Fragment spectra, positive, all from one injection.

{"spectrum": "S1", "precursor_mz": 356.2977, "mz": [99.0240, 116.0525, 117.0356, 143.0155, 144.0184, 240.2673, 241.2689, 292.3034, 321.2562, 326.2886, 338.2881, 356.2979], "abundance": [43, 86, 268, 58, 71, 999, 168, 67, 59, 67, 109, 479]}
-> Formula candidates: C21H42NOS+, score 0.86. If right, neutral C21H41NOS, [M+H]+. If C21H42NOS+: fragment formulas: 240.2673 C16H34N+, 117.0356 C5H9OS+, 116.0525 C5H10NS+. It comes off at 563 s.

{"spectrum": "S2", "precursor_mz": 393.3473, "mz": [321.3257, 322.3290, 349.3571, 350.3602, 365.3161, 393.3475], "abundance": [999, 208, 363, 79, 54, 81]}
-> Formula candidates: C24H45N2O2+, score 0.77. If right, neutral C24H44N2O2, [M+H]+. If C24H45N2O2+: fragments: 365.3161 C22H41N2O2+, 349.3571 C23H45N2+, 321.3257 C21H41N2+. Precursor loses CO2 to 349.3571. It comes off at 591 s.

{"spectrum": "S3", "precursor_mz": 434.3376, "mz": [150.0650, 152.0804, 388.3318, 389.3352, 416.3267, 434.3374], "abundance": [53, 80, 999, 296, 59, 324], "label": ["C7H8N3O+", "C7H10N3O+", "C24H42N3O+ loss of CH2O2", "", "C25H42N3O2+ loss of H2O", "C25H44N3O3+ precursor"]}
-> C25H44N3O3+; most likely C25H43N3O3 as [M+H]+. No structure assigned. It comes off at 504 s.

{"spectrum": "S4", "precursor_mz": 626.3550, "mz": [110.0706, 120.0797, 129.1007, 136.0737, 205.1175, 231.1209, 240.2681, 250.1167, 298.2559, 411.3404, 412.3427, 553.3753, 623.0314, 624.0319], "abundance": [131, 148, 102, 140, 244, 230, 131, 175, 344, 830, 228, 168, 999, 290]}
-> Fragments with one fitting formula: 120.0797 C8H10N+, 110.0706 C5H8N3+. It comes off at 502 s.

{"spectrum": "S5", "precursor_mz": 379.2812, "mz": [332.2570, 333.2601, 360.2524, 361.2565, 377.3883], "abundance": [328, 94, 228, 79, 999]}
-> The ion is C21H40NaO4+. This ion alone may not settle the call. Some main peaks are unassigned, so the spectrum may be mixed. It comes off at 513 s.

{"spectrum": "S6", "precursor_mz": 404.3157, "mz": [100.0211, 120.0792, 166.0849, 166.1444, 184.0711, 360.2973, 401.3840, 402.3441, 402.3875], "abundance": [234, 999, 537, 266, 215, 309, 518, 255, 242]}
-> Likely Phe-C16:0, CCCCCCCCCCCCCCCC(=O)NC(Cc1ccccc1)C(=O)O or a close isomer (C25H41NO3, [M+H]+). It comes off at 532 s.

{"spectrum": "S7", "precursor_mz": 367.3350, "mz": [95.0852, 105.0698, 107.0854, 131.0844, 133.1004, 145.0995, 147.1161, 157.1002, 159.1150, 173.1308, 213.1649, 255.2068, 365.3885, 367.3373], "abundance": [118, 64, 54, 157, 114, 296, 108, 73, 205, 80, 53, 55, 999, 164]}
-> Ion formula probably C27H43+. It comes off at 558 s.

{"spectrum": "S8", "precursor_mz": 427.2987, "mz": [95.0851, 109.1003, 116.0157, 116.0521, 120.0798, 166.0850, 266.2830, 267.2865, 278.2833, 307.2446, 324.2769, 325.2804, 326.2711, 427.2981], "abundance": [65, 46, 85, 59, 131, 53, 351, 66, 94, 71, 999, 215, 45, 323], "label": ["C7H11+", "C8H13+", "C4H6NOS+", "C5H10NS+", "C8H10N+", "C9H12NO2+", "C18H36N+", "", "C19H36N+", "C20H35S+", "", "", "", "C23H43N2O3S+ precursor"]}
-> C23H43N2O3S+; most likely C23H42N2O3S as [M+H]+. No structure assigned. Likely class: Carboxylic acids and derivatives. It comes off at 514 s.
Possible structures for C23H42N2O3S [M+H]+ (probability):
- CCCCCCCCC=CCCCCCCCC1NC(C(=O)NCC(=O)O)CS1 (in silico) (0.11)
- CCCCCC=CCC=CCCCCCCCCNC(CS)C(=O)NCC(=O)O (in silico) (0.05)
- not listed (0.84)

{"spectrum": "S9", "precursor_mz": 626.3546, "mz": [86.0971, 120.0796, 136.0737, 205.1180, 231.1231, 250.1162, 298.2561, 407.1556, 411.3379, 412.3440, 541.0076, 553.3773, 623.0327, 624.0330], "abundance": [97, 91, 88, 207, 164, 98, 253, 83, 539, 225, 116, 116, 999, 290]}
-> Fragments with one fitting formula: 120.0796 C8H10N+. It comes off at 507 s.

{"spectrum": "S10", "precursor_mz": 452.3484, "mz": [114.0656, 336.2991, 362.3152, 363.3020, 364.3312, 388.3308, 389.3362, 390.3465, 391.3506, 406.3424, 432.3221, 434.3368, 435.3402, 452.3471], "abundance": [99, 100, 80, 47, 110, 194, 54, 253, 92, 94, 74, 999, 285, 339], "label": ["C4H8N3O+", "C20H38N3O+", "C22H40N3O+ loss of C3H6O3", "", "C22H42N3O+ loss of C3H4O3", "C24H42N3O+ loss of CH2O2 + H2O", "", "C24H44N3O+ loss of CH2O3", "", "C24H44N3O2+ loss of CH2O2", "", "C25H44N3O3+ loss of H2O", "", "C25H46N3O4+ precursor"]}
-> C25H46N3O4+; most likely C25H45N3O4 as [M+H]+. No structure assigned. It comes off at 504 s.

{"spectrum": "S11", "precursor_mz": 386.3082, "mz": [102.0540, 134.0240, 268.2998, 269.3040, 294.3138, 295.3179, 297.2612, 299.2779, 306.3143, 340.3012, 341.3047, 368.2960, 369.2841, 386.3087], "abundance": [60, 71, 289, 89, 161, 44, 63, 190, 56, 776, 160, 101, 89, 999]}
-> Precursor loses H2O to 368.2960, CH2O2 to 340.3012. Fragments with one fitting formula: 102.0540 C4H8NO2+. It comes off at 498 s.

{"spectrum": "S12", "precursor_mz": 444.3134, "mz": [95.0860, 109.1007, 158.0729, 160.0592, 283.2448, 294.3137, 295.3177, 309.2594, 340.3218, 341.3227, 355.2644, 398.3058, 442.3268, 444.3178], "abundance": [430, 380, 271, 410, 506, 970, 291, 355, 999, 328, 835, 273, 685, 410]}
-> Precursor loses CH2O2 to 398.3058. Fragments with one fitting formula: 109.1007 C8H13+. It comes off at 580 s.

{"spectrum": "S13", "precursor_mz": 360.3624, "mz": [91.0540, 92.0583, 119.0843, 254.2858, 268.2987, 269.3029, 292.2986, 312.2690, 358.2803, 360.3617], "abundance": [489, 64, 50, 86, 862, 140, 51, 67, 68, 999], "label": ["C7H7+", "", "C9H11+", "", "C18H38N+ loss of C7H8", "", "C20H38N+ loss of C5H8", "", "", "C25H46N+ precursor"]}
-> [M]+ of C25H46N; a weak lead is (4-ethylphenyl)methyl-dimethyl-tetradecylazanium, CCCCCCCCCCCCCC[N+](C)(C)Cc1ccc(CC)cc1 or something close to it. Likely class: Benzene and substituted derivatives. This scan alone may not settle the call. It comes off at 496 s.
Possible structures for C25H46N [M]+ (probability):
- (4-ethylphenyl)methyl-dimethyl-tetradecylazanium, CCCCCCCCCCCCCC[N+](C)(C)Cc1ccc(CC)cc1 (0.51)
- not listed (0.49)

{"spectrum": "S14", "precursor_mz": 401.2831, "mz": [116.0156, 116.0521, 130.0489, 240.2676, 241.2711, 252.2672, 255.2140, 264.2672, 281.2289, 298.2592, 299.2627, 384.2560, 401.2824], "abundance": [81, 96, 47, 379, 65, 102, 43, 61, 82, 999, 198, 61, 220], "label": ["C4H6NOS+", "C5H10NS+", "C5H8NO3+", "C16H34N+", "", "C17H34N+", "C16H31S+", "C18H34N+", "C18H33S+", "", "", "C21H38NO3S+ loss of NH3", "C21H41N2O3S+ precursor"]}
-> C21H41N2O3S+; most likely C21H40N2O3S as [M+H]+. No structure assigned. Likely class: Carboxylic acids and derivatives. It comes off at 501 s.
Possible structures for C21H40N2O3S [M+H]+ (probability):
- CCCCCCCCCCCCCCCC1NC(C(=O)NCC(=O)O)CS1 (in silico) (0.18)
- not listed (0.82)

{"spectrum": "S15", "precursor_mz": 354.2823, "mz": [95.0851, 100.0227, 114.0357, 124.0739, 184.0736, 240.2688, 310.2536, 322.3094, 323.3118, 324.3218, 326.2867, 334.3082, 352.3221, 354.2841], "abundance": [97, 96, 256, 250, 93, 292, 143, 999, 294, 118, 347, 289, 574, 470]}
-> Precursor loses CO to 326.2867. Fragments with one fitting formula: 95.0851 C7H11+. It comes off at 577 s.

{"spectrum": "S16", "precursor_mz": 429.3145, "mz": [116.0157, 116.0517, 130.0484, 268.2988, 269.3024, 280.2995, 283.2440, 292.2996, 309.2603, 326.2914, 327.2941, 328.2870, 412.2878, 429.3138], "abundance": [68, 89, 54, 387, 76, 101, 50, 60, 77, 999, 217, 44, 55, 259], "label": ["C4H6NOS+", "C5H10NS+", "C5H8NO3+", "C18H38N+", "", "C19H38N+", "C18H35S+", "C20H38N+", "C20H37S+", "", "", "", "C23H42NO3S+ loss of NH3", "C23H45N2O3S+ precursor"]}
-> C23H45N2O3S+; most likely C23H44N2O3S as [M+H]+. No structure assigned. Likely class: Carboxylic acids and derivatives. It comes off at 546 s.
Possible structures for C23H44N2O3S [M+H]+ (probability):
- CCCCCCCCCCCCCCCCCC1NC(C(=O)NCC(=O)O)CS1 (in silico) (0.10)
- CCCCCCCCC=CCCCCCCCCNC(CS)C(=O)NCC(=O)O (in silico) (0.07)
- not listed (0.83)

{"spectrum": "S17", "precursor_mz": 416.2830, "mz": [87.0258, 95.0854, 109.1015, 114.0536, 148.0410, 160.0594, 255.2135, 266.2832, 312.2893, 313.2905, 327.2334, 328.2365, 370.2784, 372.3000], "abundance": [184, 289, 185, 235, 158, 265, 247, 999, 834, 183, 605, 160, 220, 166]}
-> Formula candidates: C22H42NO4S+, score 0.89. If right, neutral C22H41NO4S, [M+H]+. If C22H42NO4S+: fragment formulas: 327.2334 C19H35O2S+, 312.2893 C19H38NO2+, 266.2832 C18H36N+, 255.2135 C16H31S+, 160.0594 C6H10NO4+, 148.0410 C5H10NO2S+, 114.0536 C5H8NO2+, 109.1015 C8H13+, 95.0854 C7H11+, 87.0258 C4H7S+. It comes off at 548 s.

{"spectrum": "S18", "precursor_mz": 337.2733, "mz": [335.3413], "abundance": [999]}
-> The ion is C21H37O3+. This scan alone may not settle the call. Some main peaks are unassigned, so the spectrum may be mixed. It comes off at 490 s.

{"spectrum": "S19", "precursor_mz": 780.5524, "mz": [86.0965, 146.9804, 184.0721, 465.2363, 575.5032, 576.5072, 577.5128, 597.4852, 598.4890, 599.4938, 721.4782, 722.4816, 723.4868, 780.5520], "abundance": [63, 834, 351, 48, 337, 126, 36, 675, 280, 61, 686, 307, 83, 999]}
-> Precursor loses C3H9N to 721.4782. Fragments with one fitting formula: 86.0965 C5H12N+. It comes off at 536 s.

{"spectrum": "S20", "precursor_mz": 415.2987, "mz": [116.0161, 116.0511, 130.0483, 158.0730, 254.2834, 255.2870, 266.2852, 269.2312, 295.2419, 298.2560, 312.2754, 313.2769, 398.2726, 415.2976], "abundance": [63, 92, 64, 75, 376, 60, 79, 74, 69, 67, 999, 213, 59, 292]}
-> Formula candidates: C22H43N2O3S+, score 0.57. If right, neutral C22H42N2O3S, [M+H]+. If C22H43N2O3S+: main product ions: 298.2560 C18H36NS+, 254.2834 C17H36N+, 130.0483 C5H8NO3+, 116.0161 C4H6NOS+. It comes off at 524 s.

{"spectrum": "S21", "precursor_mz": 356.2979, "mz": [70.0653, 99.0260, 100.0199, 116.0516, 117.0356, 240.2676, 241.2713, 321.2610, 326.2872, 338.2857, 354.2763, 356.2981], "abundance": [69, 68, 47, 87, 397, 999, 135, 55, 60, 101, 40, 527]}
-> Formula candidates: C21H42NOS+, score 0.90. If right, neutral C21H41NOS, [M+H]+. If C21H42NOS+: fragment formulas: 338.2857 C21H40NS+, 326.2872 C20H40NS+, 240.2676 C16H34N+, 117.0356 C5H9OS+, 116.0516 C5H10NS+, 99.0260 C5H7S+, 70.0653 C4H8N+. Precursor loses H2O to 338.2857. It comes off at 561 s.

{"spectrum": "S22", "precursor_mz": 331.2627, "mz": [91.0539, 93.0700, 95.0858, 105.0698, 107.0844, 117.0696, 119.0846, 121.1007, 131.0841, 133.1003, 145.1001, 147.1151, 159.1153, 331.2625], "abundance": [604, 766, 480, 822, 464, 415, 994, 613, 699, 730, 999, 650, 490, 820], "label": ["C7H7+", "C7H9+", "C7H11+", "C8H9+", "C8H11+", "C9H9+", "C9H11+", "C9H13+", "C10H11+", "C10H13+", "C11H13+", "C11H15+", "C12H15+", "C22H35O2+ precursor"]}
-> C22H35O2+; most likely C22H34O2 as [M+H]+. No structure assigned. Likely class: Fatty Acyls. It comes off at 528 s.

{"spectrum": "S23", "precursor_mz": 338.3414, "mz": [83.0860, 97.1003, 107.0852, 109.1000, 111.0795, 121.1006, 125.0951, 128.1057, 135.1156, 149.1312, 163.1469, 303.3046, 321.3136, 338.3408], "abundance": [420, 612, 366, 369, 336, 484, 355, 375, 725, 514, 344, 465, 412, 999], "label": ["C6H11+", "C7H13+", "C8H11+", "C8H13+", "C7H11O+", "C9H13+", "C8H13O+", "C7H14NO+", "C10H15+", "C11H17+", "C12H19+", "", "C22H41O+ loss of NH3", "C22H44NO+ precursor"]}
-> C22H44NO+; most likely C22H43NO as [M+H]+. No structure assigned. Likely class: Fatty Acyls. It comes off at 582 s.

{"spectrum": "S24", "precursor_mz": 452.3484, "mz": [85.0286, 114.0653, 388.3321, 389.3356, 390.3475, 391.3512, 406.3416, 434.3373, 435.3405, 452.3483], "abundance": [53, 85, 177, 54, 259, 78, 89, 999, 307, 330], "label": ["C4H5O2+", "C4H8N3O+", "C24H42N3O+ loss of CH2O2 + H2O", "", "C24H44N3O+ loss of CH2O3", "", "C24H44N3O2+ loss of CH2O2", "C25H44N3O3+ loss of H2O", "", "C25H46N3O4+ precursor"]}
-> C25H46N3O4+; most likely C25H45N3O4 as [M+H]+. No structure assigned. It comes off at 493 s.

{"spectrum": "S25", "precursor_mz": 505.3459, "mz": [114.0648, 120.0798, 166.0869, 206.0617, 254.2831, 255.2852, 312.2707, 313.2732, 402.3364, 442.3384, 458.3368, 459.3445, 503.3744, 505.3456], "abundance": [100, 284, 138, 134, 241, 115, 999, 298, 135, 100, 554, 193, 96, 428], "label": ["", "C8H10N+", "", "C11H12NOS+", "C17H36N+", "", "C19H38NS+", "", "", "", "", "", "", "C29H49N2O3S+ precursor"]}
-> C29H49N2O3S+; most likely C29H48N2O3S as [M+H]+. No structure assigned. Likely class: Carboxylic acids and derivatives. It comes off at 582 s.
Possible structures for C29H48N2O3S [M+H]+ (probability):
- CCCCCCCCCCCCCCCCC1NC(C(=O)NC(Cc2ccccc2)C(=O)O)CS1 (in silico) (0.16)
- not listed (0.84)

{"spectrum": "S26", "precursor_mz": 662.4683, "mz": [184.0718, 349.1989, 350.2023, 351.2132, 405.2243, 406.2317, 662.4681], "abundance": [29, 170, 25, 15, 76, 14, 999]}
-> Formula candidates: C35H70NO6P2+, score 0.17. It comes off at 592 s.

{"spectrum": "S27", "precursor_mz": 331.2625, "mz": [91.0543, 95.0853, 107.0845, 109.1010, 119.0847, 121.1007, 133.1000, 135.1160, 147.1150, 149.1307, 159.1169, 161.1309, 175.1470, 331.2627], "abundance": [413, 611, 453, 379, 999, 571, 990, 495, 790, 493, 394, 662, 621, 780], "label": ["C7H7+", "C7H11+", "C8H11+", "C8H13+", "C9H11+", "C9H13+", "C10H13+", "C10H15+", "C11H15+", "C11H17+", "", "C12H17+", "C13H19+", "C22H35O2+ precursor"]}
-> C22H35O2+; most likely C22H34O2 as [M+H]+. No structure assigned. It comes off at 519 s.

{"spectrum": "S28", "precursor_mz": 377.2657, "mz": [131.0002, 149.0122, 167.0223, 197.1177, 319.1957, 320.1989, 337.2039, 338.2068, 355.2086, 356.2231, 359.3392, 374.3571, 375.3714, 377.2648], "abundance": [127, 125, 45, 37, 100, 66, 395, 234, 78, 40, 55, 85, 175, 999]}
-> Ion formula probably C21H38NaO4+. This scan alone may not settle the call. It comes off at 490 s.

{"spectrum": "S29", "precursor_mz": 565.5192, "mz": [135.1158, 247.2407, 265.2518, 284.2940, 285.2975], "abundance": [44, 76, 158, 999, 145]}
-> The ion is C36H69O4+. Some main peaks are unassigned, so the spectrum may be mixed. It comes off at 543 s.

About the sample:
Source given for the study: food metagenome
MS platform: maXis
Material: food
Method: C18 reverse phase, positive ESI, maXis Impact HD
Extract: ethanol-water
Project: GFOP - Food - Plate1-26;28
Tags: Food, Global FoodOmics, GFOP, Beverage
Repository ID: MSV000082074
